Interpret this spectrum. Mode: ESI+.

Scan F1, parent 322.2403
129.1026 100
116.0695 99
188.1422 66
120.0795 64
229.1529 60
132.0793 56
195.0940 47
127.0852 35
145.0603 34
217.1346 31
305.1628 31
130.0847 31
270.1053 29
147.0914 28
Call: By mass alone: 116.0695 C5H10NO2+. No confident formula. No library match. RT = 5.8 min

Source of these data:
Organism or sample type: Photorhabdus or Xenorhabdus
Acquired on: impact
Preparation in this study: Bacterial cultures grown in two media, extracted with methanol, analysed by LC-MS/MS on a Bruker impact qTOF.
This injection: method: Bruker impact qTOF LC-MS/MS; extract: methanol; material: bacterial culture extract
Title: PhotoXeno Thai screen
